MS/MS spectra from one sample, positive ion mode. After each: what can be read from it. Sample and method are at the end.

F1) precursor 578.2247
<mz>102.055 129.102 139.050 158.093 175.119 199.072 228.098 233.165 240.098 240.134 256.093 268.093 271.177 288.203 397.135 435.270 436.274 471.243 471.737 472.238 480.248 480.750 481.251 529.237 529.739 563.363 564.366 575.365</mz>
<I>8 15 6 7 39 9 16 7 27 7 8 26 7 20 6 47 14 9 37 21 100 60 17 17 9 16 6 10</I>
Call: The ion is C27H33N5NaO8+. Another ion of the same compound would help confirm this. Much of the strong signal is not assigned to this ion. Retention 183 s.

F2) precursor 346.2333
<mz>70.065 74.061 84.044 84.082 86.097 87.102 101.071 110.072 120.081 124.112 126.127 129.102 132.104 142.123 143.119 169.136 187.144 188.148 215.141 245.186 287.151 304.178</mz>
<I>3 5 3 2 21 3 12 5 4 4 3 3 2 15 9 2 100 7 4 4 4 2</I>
<assignment>"" "C3H8NO+" "" "" "C5H12N+" "" "C4H9N2O+" "C5H8N3+" "" "" "" "" "" "C8H16NO+" "C7H15N2O+" "" "C9H19N2O2+" "" "" "C12H25N2O3+" "" ""</assignment>
Call: Tentatively Thr-Leu-Ile, CCC(C)C(NC(=O)C(CC(C)C)NC(=O)C(N)C(C)O)C(=O)O or a related isomer (C16H31N3O5, [M+H]+). Confidence 0.51. Retention 188 s.
Chance of each structure for C16H31N3O5 [M+H]+: Thr-Ile-Leu, CCC(C)C(NC(=O)C(N)C(C)O)C(=O)NC(CC(C)C)C(=O)O, p=10% | Thr-Ile-Ile, CCC(C)C(NC(=O)C(NC(=O)C(N)C(C)O)C(C)CC)C(=O)O, p=8% | Thr-Leu-Ile, CCC(C)C(NC(=O)C(CC(C)C)NC(=O)C(N)C(C)O)C(=O)O, p=5% | Thr-Leu-Leu, CC(C)CC(NC(=O)C(CC(C)C)NC(=O)C(N)C(C)O)C(=O)O, p=4% | something else, p=73%

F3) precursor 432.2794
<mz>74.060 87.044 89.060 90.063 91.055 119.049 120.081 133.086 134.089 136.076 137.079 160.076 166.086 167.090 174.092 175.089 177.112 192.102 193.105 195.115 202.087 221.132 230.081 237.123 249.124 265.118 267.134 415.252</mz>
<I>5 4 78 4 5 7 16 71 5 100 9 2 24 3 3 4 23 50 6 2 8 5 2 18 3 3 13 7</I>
<assignment>"" "" "C4H9O2+" "" "C7H7+" "C8H7O+" "" "C6H13O3+" "" "" "" "" "C9H12NO2+" "" "" "" "C8H17O4+" "C11H14NO2+" "" "" "C12H12NO2+" "C17H17+" "" "" "" "" "" "C18H39O10+ loss of NH3"</assignment>
Call: Tentative composition C18H42NO10+. Confidence 0.76. Retention 191 s.

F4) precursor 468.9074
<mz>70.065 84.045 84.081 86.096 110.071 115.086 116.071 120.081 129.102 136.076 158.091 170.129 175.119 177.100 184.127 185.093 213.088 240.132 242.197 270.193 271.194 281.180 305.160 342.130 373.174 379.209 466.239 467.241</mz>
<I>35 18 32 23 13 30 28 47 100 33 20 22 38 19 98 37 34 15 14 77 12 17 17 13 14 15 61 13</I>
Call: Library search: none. No formula scored well. By mass alone: 116.071 C5H10NO2+, 115.086 C5H11N2O+, 86.096 C5H12N+, 84.081 C5H10N+, 70.065 C4H8N+. Often a marker: 86.096 (leucine or isoleucine immonium), 84.081 (lysine or pipecolate immonium), 70.065 (proline immonium); isomers are possible. Retention 192 s.

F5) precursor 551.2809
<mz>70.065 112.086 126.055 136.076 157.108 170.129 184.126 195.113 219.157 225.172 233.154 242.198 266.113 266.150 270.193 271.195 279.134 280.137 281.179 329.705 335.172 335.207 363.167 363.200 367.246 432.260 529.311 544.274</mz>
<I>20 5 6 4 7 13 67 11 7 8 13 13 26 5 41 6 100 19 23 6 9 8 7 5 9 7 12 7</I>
<assignment>"C4H8N+" "C5H10N3+" "C6H8NO2+" "C8H10NO+" "C6H13N4O+" "C8H16N3O+" "" "C10H15N2O2+" "C7H19N6O2+" "C11H21N4O+" "" "C11H24N5O+" "" "C13H20N3O3+" "C12H24N5O2+" "" "" "" "" "" "" "" "" "" "" "" "" ""</assignment>
Call: C25H39N6O8+; most likely C25H38N6O8 as [M+H]+. No structure assigned. A better scan would help confirm this. Confidence 0.81. Retention 193 s.

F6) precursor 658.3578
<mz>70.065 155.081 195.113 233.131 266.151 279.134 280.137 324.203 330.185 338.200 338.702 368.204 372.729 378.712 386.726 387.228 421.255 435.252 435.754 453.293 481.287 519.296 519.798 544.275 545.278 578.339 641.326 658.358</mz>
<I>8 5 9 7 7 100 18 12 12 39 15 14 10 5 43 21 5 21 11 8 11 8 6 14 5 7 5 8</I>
<assignment>"C4H8N+" "" "C10H15N2O2+" "" "C13H20N3O3+" "" "" "" "" "" "" "" "" "" "" "" "" "" "" "" "" "" "" "C27H38N5O7+" "" "" "C32H45N6O8+ loss of NH3" "C32H48N7O8+ precursor"</assignment>
Call: Tentative composition C32H48N7O8+. Confidence 0.67. Retention 198 s.

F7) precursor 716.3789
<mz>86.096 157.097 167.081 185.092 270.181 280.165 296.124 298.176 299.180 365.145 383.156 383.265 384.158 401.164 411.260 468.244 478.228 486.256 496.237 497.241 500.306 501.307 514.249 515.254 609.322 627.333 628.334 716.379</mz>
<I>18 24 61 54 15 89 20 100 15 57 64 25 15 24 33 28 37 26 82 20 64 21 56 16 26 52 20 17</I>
<assignment>"C5H12N+" "C7H13N2O2+" "C8H11N2O2+" "C8H13N2O3+" "C13H24N3O3+" "" "" "" "" "" "" "" "" "" "" "" "" "" "" "" "" "" "" "" "" "" "" "C31H54N7O12+ precursor"</assignment>
Call: C31H54N7O12+; most likely C31H53N7O12 as [M+H]+. No structure assigned. Confidence 0.82. Retention 199 s.

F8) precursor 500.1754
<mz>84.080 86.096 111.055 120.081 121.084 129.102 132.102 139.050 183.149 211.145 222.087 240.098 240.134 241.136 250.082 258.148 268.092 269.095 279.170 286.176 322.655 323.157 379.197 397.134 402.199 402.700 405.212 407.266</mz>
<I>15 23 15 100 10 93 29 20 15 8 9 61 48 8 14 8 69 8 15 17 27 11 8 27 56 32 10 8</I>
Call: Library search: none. No formula scored well. Mass differences fit H3PO4 to 402.199. By mass alone: 86.096 C5H12N+, 84.080 C5H10N+. Often a marker: 86.096 (leucine or isoleucine immonium), 84.080 (lysine or pipecolate immonium); isomers are possible. Retention 201 s.

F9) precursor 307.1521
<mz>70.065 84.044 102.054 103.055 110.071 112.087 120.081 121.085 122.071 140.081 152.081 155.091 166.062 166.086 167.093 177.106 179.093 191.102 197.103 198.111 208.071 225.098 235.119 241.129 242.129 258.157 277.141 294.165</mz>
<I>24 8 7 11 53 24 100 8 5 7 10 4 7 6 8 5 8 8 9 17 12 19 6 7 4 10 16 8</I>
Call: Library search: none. No formula scored well. Mass differences fit CH2O to 277.141. By mass alone: 102.054 C4H8NO2+, 70.065 C4H8N+. Often a marker: 70.065 (proline immonium); isomers are possible. Retention 201 s.

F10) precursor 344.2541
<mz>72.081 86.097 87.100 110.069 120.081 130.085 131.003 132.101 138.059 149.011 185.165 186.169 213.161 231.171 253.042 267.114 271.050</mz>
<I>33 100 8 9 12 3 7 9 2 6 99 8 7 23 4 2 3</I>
<assignment>"C4H10N+" "C5H12N+" "" "" "C8H10N+" "" "" "C6H14NO2+" "" "" "C10H21N2O+" "" "C11H21N2O2+" "C11H23N2O3+" "" "" ""</assignment>
Call: Tentatively Val-Leu-Ile, CCC(C)C(NC(=O)C(CC(C)C)NC(=O)C(N)C(C)C)C(=O)O or a related isomer (C17H33N3O4, [M+H]+). Likely class: Polypeptides. Confidence 0.51. Retention 205 s.
Chance of each structure for C17H33N3O4 [M+H]+: Val-Ile-Ile, CCC(C)C(NC(=O)C(NC(=O)C(N)C(C)C)C(C)CC)C(=O)O, p=6% | Val-Ile-Leu, CCC(C)C(NC(=O)C(N)C(C)C)C(=O)NC(CC(C)C)C(=O)O, p=4% | Val-Leu-Ile, CCC(C)C(NC(=O)C(CC(C)C)NC(=O)C(N)C(C)C)C(=O)O, p=3% | something else, p=87%

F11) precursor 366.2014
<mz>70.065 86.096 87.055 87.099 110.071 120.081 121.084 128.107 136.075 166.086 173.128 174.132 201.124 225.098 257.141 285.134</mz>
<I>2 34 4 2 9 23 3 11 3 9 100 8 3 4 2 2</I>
<assignment>"" "C5H12N+" "" "" "C5H8N3+" "C8H10N+" "" "C7H14NO+" "" "C9H12NO2+" "C8H17N2O2+" "" "" "" "" ""</assignment>
Call: C18H28N3O5+; most likely C18H27N3O5 as [M+H]+. No structure assigned. Likely class: Polypeptides. Confidence 0.99. Retention 207 s.
Chance of each structure for C18H27N3O5 [M+H]+: Ser-Leu-Phe, CC(C)CC(NC(=O)C(N)CO)C(=O)NC(Cc1ccccc1)C(=O)O, p=21% | Ser-Ile-Phe, CCC(C)C(NC(=O)C(N)CO)C(=O)NC(Cc1ccccc1)C(=O)O, p=5% | Leu-Ser-Phe, CC(C)CC(N)C(=O)NC(CO)C(=O)NC(Cc1ccccc1)C(=O)O, p=3% | something else, p=71%

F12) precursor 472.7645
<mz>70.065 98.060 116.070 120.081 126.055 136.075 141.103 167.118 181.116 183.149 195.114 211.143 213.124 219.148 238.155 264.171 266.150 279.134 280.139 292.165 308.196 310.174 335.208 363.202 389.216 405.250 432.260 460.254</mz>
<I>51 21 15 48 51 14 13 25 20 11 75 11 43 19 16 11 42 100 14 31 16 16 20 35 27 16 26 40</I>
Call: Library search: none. No formula scored well. By mass alone: 116.070 C5H10NO2+, 70.065 C4H8N+. Often a marker: 70.065 (proline immonium); isomers are possible. Retention 208 s.

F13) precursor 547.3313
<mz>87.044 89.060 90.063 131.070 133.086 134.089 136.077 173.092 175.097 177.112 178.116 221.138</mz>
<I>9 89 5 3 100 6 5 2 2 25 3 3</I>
<assignment>"C4H7O2+" "C4H9O2+" "" "" "C6H13O3+" "" "" "" "" "C8H17O4+" "" ""</assignment>
Call: Likely dodecaethylene glycol, OCCOCCOCCOCCOCCOCCOCCOCCOCCOCCOCCOCCO (C24H50O13, [M+H]+). Confidence 0.83. Retention 208 s.
Chance of each structure for C24H50O13 [M+H]+: dodecaethylene glycol, OCCOCCOCCOCCOCCOCCOCCOCCOCCOCCOCCOCCO, p=83% | something else, p=17%

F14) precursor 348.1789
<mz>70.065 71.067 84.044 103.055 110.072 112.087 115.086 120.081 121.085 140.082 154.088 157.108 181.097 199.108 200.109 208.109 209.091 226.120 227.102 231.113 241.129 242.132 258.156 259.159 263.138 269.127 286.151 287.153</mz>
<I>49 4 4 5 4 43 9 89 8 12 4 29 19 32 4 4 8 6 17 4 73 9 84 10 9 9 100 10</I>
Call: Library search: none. Ranked ion formulas (unconfirmed): C14H26N3O7+, score 0.09. By mass alone: 115.086 C5H11N2O+, 70.065 C4H8N+. Often a marker: 70.065 (proline immonium); isomers are possible. Retention 211 s.

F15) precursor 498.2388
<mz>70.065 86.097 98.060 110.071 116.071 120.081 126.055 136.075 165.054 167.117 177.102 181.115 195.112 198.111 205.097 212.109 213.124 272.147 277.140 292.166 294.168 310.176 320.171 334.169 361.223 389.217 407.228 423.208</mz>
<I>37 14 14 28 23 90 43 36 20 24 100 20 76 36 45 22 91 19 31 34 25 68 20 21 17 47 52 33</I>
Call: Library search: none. No formula scored well. Mass differences fit C2H5NO2 to 423.208. By mass alone: 116.071 C5H10NO2+, 86.097 C5H12N+, 70.065 C4H8N+. Often a marker: 70.065 (proline immonium); isomers are possible. Retention 212 s.

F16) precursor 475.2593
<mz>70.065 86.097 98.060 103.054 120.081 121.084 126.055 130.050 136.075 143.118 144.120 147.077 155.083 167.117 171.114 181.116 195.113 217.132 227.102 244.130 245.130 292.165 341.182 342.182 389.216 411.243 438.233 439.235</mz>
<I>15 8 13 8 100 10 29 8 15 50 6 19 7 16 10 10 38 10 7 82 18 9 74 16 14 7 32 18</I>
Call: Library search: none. No formula scored well. Mass differences fit 2 H2O to 439.235. By mass alone: 86.097 C5H12N+, 70.065 C4H8N+. Retention 220 s.

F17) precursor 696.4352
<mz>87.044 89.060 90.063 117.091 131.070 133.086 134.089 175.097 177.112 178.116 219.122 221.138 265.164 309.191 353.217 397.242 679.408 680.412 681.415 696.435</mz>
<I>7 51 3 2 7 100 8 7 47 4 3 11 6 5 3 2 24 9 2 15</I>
<assignment>"C4H7O2+" "C4H9O2+" "" "" "C6H11O3+" "C6H13O3+" "" "C8H15O4+" "C8H17O4+" "" "" "C10H21O5+" "C12H25O6+" "C14H29O7+" "" "" "C30H63O16+ loss of NH3" "" "" "C30H66NO16+ precursor"</assignment>
Call: [M+NH4]+ of C30H62O16; best candidate, uncertain: HO-PEG15-OH, OCCOCCOCCOCCOCCOCCOCCOCCOCCOCCOCCOCCOCCOCCOCCO. Likely class: Organooxygen compounds. A better scan would help confirm this. Confidence 0.64. Retention 221 s.
Chance of each structure for C30H62O16 [M+NH4]+: HO-PEG15-OH, OCCOCCOCCOCCOCCOCCOCCOCCOCCOCCOCCOCCOCCOCCOCCO, p=64% | something else, p=36%

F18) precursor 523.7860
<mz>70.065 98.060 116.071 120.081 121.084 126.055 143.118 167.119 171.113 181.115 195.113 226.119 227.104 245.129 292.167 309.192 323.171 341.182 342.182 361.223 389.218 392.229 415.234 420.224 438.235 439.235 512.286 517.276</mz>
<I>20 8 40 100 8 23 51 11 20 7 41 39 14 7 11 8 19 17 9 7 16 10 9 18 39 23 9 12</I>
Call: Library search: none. No formula scored well. By mass alone: 116.071 C5H10NO2+, 70.065 C4H8N+. Often a marker: 70.065 (proline immonium); isomers are possible. Retention 223 s.

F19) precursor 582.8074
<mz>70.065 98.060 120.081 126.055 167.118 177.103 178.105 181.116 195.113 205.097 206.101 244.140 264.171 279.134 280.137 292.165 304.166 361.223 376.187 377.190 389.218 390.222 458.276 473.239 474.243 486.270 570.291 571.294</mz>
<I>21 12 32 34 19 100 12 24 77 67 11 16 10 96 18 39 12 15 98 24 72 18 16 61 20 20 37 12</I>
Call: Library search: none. No formula scored well. By mass alone: 70.065 C4H8N+. Often a marker: 70.065 (proline immonium); isomers are possible. Retention 227 s.

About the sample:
Organism: Homo sapiens
Acquired on: maXis
Method: Vials
Treatment: after tooth brushing
Material: saliva
Extract: methanol
Time: time point 9
Title: SEED - Saliva Metabolomics
